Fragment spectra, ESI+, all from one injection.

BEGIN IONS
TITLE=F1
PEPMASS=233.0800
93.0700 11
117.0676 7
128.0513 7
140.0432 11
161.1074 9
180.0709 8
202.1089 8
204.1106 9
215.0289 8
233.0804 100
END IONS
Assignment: Tentative composition C11H14NaO4+. This scan alone may not settle the call. Eluted at 4.2 min.

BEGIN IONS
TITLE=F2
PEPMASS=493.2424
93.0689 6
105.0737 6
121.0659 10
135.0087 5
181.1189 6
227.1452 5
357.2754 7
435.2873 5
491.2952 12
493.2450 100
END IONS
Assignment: Tentative composition C24H38NaO9+. This ion alone may not settle the call. Eluted at 4.0 min.

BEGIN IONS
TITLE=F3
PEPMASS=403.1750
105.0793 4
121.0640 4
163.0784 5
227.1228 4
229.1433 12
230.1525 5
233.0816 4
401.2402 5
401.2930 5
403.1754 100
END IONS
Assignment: No annotation. Eluted at 4.3 min.

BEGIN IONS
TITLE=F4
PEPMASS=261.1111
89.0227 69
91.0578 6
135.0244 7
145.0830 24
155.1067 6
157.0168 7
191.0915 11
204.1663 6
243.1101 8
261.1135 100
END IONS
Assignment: By mass alone: 89.0227 C3H5O3+. Eluted at 4.1 min.

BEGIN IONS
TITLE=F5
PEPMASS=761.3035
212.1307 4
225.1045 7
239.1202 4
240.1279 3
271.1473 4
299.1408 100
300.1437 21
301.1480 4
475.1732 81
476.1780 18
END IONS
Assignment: Tentative composition C39H45N4O12+. This scan alone may not settle the call. (p = 0.67). Eluted at 4.2 min.
Peak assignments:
  299.1408 = C17H19N2O3+
  271.1473 = C16H19N2O2+
  239.1202 = C15H15N2O+
  225.1045 = C14H13N2O+
  212.1307 = C11H18NO3+
Candidates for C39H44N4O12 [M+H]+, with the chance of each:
  0.13 Bilirubin glucuronide, C=CC1=C(C)C(=Cc2[nH]c(Cc3[nH]c(C=C4NC(=O)C(C)=C4C=C)c(C)c3CCC(=O)O)c(CCC(=O)OC3OC(C(=O)O)C(O)C(O)C3O)c2C)NC1=O
  0.09 mono(glucosyluronic acid)bilirubin, C=CC1=C(C)C(=Cc2[nH]c(Cc3[nH]c(C=C4NC(=O)C(C)=C4C=C)c(C)c3CCC(=O)OC3OC(C(=O)O)C(O)C(O)C3O)c(CCC(=O)O)c2C)NC1=O
  0.04 C=CC1=C(C)C(=Cc2[nH]c(Cc3[nH]c(C=C4NC(=O)C(C)=C4C=C)c(C)c3CCC(=O)O)c(CCC(=O)OC3C(O)OC(C(=O)O)C(O)C3O)c2C)NC1=O
  0.03 C=CC1=C(C)C(=CC2=NC(Cc3[nH]c(C=C4NC(=O)C(C)=C4C=C)c(C)c3CCC(=O)OC3OC(C(=O)O)C(O)C(O)C3O)C(CCC(=O)O)=C2C)NC1=O
  0.71 none of these

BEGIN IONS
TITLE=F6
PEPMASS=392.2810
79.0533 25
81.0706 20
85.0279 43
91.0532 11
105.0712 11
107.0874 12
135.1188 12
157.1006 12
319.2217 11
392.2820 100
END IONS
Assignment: Ion formula C23H38NO4+; adduct and structure open. This scan alone may not settle the call. Eluted at 4.2 min.

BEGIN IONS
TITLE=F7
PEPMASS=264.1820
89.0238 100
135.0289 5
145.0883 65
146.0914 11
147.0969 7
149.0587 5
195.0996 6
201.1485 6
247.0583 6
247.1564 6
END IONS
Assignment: Tentative composition C12H26NO5+. (p = 0.75). Eluted at 4.1 min.
Peak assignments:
  247.1564 = C12H23O5+ (NH3 lost)
  201.1485 = C11H21O3+ (CH5NO2 lost)
  145.0883 = C10H11N+•
  135.0289 = C4H7O5+
  89.0238 = C3H5O3+

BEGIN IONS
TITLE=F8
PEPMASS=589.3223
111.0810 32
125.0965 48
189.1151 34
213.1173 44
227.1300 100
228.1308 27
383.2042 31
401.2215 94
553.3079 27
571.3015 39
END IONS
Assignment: Ion formula C29H49O12+; adduct and structure open. This scan alone may not settle the call. Eluted at 4.3 min.

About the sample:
Species: Homo sapiens
Acquired on: maXis
Preparation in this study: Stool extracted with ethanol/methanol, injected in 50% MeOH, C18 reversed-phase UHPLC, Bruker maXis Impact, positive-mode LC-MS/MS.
Sample metadata: material: stool; recent antibiotic use: <1 month; clinical group: rotavirus vaccine non-responder; extract: ethanol extraction
Study: CMI - UVA Fecal Metabolomics 10.11.2018
Repository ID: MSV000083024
